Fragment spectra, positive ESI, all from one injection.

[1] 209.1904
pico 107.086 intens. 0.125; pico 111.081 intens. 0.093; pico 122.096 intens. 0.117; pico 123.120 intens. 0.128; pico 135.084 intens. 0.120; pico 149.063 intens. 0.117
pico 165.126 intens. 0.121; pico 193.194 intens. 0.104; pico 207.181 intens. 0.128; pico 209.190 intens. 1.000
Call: Ion formula probably C14H25O+. A better scan would help confirm this. RT = 8.9 min

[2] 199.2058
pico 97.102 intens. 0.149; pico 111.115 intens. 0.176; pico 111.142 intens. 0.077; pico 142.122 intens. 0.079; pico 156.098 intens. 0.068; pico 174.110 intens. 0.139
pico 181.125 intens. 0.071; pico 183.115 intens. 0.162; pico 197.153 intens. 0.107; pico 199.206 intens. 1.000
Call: Ion formula probably C13H27O+. A better scan would help confirm this. RT = 8.9 min

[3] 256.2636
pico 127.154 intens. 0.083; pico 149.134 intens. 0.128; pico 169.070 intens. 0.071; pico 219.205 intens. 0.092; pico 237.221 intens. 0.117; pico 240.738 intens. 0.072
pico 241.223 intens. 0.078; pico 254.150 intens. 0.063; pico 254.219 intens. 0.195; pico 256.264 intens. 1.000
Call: Ion formula probably C16H34NO+. RT = 8.9 min

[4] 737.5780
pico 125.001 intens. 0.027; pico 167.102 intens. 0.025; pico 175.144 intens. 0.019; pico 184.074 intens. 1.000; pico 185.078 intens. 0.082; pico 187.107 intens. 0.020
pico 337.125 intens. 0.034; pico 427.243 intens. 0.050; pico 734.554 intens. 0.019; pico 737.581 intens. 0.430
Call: Ion formula probably C39H82N2O8P+. (p = 0.82). RT = 9.0 min.
Annotated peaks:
- 184.074 C5H15NO4P+
- 427.243 C19H40O8P+
- 737.581 C39H82N2O8P+ precursor

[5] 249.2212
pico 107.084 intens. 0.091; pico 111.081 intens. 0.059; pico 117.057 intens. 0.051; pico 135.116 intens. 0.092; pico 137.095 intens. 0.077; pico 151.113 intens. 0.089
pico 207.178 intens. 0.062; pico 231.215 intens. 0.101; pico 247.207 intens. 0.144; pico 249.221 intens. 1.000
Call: Ion formula C17H29O+; adduct and structure open. RT = 9.0 min

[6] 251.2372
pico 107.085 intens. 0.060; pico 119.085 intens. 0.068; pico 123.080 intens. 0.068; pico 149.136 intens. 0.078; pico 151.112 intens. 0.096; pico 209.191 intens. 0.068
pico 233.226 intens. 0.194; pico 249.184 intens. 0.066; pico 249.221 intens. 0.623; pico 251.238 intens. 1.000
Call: Ion formula C17H31O+; adduct and structure open. RT = 9.0 min

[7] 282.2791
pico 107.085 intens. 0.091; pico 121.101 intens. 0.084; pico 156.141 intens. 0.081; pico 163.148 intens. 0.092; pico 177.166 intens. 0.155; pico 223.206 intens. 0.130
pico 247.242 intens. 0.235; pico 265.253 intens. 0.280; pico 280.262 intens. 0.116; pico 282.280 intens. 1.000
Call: Ion formula C18H36NO+; adduct and structure open. RT = 9.1 min

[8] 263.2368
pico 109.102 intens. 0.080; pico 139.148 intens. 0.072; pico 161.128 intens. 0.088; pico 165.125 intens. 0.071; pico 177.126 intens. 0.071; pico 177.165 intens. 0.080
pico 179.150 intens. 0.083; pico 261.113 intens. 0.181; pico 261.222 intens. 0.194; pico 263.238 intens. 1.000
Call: Ion formula probably C18H31O+. RT = 9.2 min

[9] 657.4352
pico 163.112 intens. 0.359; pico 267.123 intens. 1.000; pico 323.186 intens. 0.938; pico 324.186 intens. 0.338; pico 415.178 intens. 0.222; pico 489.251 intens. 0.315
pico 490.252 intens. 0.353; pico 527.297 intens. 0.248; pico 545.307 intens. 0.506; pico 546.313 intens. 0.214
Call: Tentatively CC(C)(C)c1cc(CCC(=O)OCC(CO)(CO)COC(=O)CCc2cc(C(C)(C)C)c(O)c(C(C)(C)C)c2)cc(C(C)(C)C)c1O (C39H60O8, [M+H]+). (p = 0.60). RT = 9.2 min.
Annotated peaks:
- 163.112 C11H15O+
- 267.123 C14H19O5+
- 323.186 C18H27O5+
- 415.178 C23H27O7+
- 489.251 C27H37O8+ (C12H24 lost)
Candidates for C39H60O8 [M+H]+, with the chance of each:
- CC(C)(C)c1cc(CCC(=O)OCC(CO)(CO)COC(=O)CCc2cc(C(C)(C)C)c(O)c(C(C)(C)C)c2)cc(C(C)(C)C)c1O (60%)
- CC(C)(C)c1cc(CCC(=O)OCC(C)(COC(=O)CCc2cc(C(C)(C)C)c(O)c(C(C)(C)C)c2)C(O)O)cc(C(C)(C)C)c1O (7%)
- something else (33%)

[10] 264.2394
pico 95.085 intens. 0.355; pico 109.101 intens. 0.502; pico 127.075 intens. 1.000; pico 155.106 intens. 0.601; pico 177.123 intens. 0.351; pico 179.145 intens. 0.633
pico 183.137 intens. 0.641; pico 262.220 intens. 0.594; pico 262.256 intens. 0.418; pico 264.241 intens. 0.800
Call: Unassigned. RT = 9.3 min

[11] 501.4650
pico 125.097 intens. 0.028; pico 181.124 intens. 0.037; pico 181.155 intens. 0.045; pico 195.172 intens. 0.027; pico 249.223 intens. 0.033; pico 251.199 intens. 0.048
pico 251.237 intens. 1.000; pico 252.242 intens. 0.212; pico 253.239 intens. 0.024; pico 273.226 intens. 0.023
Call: Possibly a dimer of the ion at 251.237. Formula candidates: C34H61O2+ 0.45. RT = 9.3 min

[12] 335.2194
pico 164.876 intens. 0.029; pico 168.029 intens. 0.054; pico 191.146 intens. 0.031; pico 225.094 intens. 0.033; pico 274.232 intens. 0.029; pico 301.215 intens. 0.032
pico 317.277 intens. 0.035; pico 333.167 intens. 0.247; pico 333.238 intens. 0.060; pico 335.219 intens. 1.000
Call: Ion formula probably C18H32NaO4+. Another ion of the same compound would help confirm this. RT = 9.3 min

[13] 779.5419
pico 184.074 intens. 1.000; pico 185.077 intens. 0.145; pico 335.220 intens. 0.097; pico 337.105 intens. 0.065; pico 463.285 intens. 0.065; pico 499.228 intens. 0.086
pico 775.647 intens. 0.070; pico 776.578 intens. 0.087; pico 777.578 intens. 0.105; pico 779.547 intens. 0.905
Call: Likely the lipid PC 36:6 (C44H76NO8P, [M+H]+). What was isolated is the M+1 isotope of that ion. (p = 0.87). RT = 9.3 min

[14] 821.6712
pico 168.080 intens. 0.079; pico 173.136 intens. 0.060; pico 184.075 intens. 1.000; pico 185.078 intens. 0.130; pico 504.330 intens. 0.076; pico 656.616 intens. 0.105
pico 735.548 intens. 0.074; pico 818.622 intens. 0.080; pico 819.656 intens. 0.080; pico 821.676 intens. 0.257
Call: C45H94N2O8P+; most likely C45H90NO8P as [M+NH4]+. No structure assigned. (p = 0.79). RT = 9.4 min.
Annotated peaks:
- 168.080 C12H10N+
- 821.676 C45H94N2O8P+ precursor

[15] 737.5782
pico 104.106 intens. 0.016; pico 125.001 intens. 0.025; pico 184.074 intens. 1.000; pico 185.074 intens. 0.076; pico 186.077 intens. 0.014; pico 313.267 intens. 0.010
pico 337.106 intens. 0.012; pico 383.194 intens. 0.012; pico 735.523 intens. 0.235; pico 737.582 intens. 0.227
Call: Ion formula probably C39H82N2O8P+. (p = 0.85). RT = 9.5 min.
Annotated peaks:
- 184.074 C5H15NO4P+
- 737.582 C39H82N2O8P+ precursor

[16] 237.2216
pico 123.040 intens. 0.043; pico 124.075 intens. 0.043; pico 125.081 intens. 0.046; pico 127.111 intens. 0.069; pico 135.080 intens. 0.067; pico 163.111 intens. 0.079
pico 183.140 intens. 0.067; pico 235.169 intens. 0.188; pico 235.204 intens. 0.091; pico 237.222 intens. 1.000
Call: Ion formula probably C16H29O+. A better scan would help confirm this. RT = 9.5 min

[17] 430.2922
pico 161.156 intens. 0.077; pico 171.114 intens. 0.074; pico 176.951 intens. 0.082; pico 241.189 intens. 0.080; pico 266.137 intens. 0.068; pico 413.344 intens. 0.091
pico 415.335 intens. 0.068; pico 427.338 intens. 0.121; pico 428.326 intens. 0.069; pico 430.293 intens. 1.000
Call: Ion formula probably C24H41NNaO4+. Another ion of the same compound would help confirm this. RT = 9.5 min

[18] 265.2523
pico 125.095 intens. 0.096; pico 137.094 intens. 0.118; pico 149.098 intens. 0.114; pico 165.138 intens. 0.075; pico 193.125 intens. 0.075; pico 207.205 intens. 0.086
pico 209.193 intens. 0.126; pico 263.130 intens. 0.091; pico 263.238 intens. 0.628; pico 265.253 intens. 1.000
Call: Ion formula probably C18H33O+. RT = 9.5 min

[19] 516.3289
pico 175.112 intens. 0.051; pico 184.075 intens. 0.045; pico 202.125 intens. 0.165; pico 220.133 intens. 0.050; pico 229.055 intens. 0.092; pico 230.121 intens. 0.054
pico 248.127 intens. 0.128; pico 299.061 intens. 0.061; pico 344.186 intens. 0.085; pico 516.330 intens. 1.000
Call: Not annotated. RT = 9.5 min

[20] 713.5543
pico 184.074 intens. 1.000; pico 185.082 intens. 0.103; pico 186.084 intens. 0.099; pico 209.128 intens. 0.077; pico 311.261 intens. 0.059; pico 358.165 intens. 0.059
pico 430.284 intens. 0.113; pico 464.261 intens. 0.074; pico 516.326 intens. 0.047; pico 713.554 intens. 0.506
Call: Ion formula probably C40H78N2O6P+. A better scan would help confirm this. (p = 0.64). RT = 9.6 min.
Annotated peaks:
- 184.074 C5H15NO4P+
- 209.128 C11H17N2O2+
- 713.554 C40H78N2O6P+ precursor

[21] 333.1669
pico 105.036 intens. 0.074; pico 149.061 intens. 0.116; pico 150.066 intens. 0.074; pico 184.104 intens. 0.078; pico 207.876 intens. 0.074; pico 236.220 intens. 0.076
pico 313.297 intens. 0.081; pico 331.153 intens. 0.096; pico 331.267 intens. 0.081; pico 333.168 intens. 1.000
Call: Ion formula probably C17H26NaO5+. RT = 9.6 min

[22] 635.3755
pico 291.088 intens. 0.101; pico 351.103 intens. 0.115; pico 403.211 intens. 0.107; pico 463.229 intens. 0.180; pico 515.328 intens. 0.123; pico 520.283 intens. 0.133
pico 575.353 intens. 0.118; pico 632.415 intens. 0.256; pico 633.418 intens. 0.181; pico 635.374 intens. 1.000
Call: C33H56NaO10+; most likely C33H56O10 as [M+Na]+. No structure assigned. (p = 0.77). RT = 9.6 min.
Annotated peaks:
- 291.088 C15H15O6+
- 351.103 C15H20NaO8+
- 403.211 C21H32NaO6+
- 463.229 C23H36NaO8+ (C10H20O2 lost)
- 575.353 C31H52NaO8+ (C2H4O2 lost)
- 635.374 C33H56NaO10+ precursor

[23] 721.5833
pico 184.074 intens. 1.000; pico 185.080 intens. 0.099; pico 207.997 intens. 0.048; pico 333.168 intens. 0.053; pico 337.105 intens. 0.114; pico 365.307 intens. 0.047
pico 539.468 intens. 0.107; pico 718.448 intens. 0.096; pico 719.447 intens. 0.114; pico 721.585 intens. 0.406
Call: Tentatively the lipid PC O-31:1 (C39H78NO7P, [M+NH4]+). (p = 0.58). RT = 9.7 min.
Annotated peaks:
- 184.074 C5H15NO4P+
- 721.585 C39H82N2O7P+ precursor

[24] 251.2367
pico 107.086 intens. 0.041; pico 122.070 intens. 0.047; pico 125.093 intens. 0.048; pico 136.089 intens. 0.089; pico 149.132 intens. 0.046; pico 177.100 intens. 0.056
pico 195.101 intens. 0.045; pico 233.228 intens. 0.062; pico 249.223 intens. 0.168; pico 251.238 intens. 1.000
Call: C17H31O+; most likely C17H30O as [M+H]+. No structure assigned. RT = 9.7 min

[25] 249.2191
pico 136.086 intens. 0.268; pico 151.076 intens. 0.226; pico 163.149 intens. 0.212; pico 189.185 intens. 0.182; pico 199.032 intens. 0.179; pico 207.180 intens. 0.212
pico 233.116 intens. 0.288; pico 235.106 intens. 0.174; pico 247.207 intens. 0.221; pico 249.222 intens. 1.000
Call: Ion formula probably C15H30NaO+. Another ion of the same compound would help confirm this. RT = 9.7 min

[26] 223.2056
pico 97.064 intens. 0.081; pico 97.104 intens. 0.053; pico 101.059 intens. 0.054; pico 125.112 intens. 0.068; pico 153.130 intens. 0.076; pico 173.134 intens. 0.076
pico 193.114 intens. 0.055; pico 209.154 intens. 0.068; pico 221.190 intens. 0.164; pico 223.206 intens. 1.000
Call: Ion formula C15H27O+; adduct and structure open. RT = 9.7 min

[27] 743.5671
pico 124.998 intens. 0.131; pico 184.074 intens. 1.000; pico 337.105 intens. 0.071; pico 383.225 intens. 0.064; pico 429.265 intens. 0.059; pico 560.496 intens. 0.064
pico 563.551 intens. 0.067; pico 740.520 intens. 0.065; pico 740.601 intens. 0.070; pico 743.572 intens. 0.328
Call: C41H80N2O7P+; most likely C41H79N2O7P as [M+H]+. No structure assigned. (p = 0.79). RT = 9.7 min.
Annotated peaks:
- 124.998 C4HN2O3+
- 184.074 C5H15NO4P+
- 563.551 C36H71N2O2+ (C5H9O5P lost)
- 743.572 C41H80N2O7P+ precursor

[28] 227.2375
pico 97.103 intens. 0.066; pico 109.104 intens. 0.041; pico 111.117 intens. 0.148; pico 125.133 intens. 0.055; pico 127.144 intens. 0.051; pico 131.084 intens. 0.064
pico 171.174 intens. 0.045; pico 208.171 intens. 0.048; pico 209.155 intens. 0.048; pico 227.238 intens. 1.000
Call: Ion formula probably C15H31O+. RT = 9.7 min

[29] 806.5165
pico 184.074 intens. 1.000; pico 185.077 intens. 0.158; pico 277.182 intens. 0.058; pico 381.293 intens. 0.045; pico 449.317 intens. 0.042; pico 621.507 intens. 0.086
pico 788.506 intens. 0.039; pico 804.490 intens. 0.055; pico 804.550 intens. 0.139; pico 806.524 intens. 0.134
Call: Ion formula probably C41H77NO12P+. A better scan would help confirm this. (p = 0.88). RT = 9.9 min.
Annotated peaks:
- 184.074 C5H15NO4P+
- 277.182 C17H25O3+
- 449.317 C27H46O3P+
- 806.524 C41H77NO12P+ precursor

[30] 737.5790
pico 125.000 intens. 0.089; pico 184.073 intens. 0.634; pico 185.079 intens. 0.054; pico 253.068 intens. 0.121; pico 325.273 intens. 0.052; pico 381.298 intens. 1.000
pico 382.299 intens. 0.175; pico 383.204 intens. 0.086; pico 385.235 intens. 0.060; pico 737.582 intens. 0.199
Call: Ion formula probably C39H82N2O8P+. RT = 9.9 min

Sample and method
Sample origin: Tunicata
Mass spectrometer: Bruker Maxis qTOF
Preparation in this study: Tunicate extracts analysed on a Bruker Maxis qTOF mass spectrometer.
Method: Bruker Maxis qTOF
Material: tunicate extract
Setting: South Africa marine collection
Data set: South African Tunicate Collection
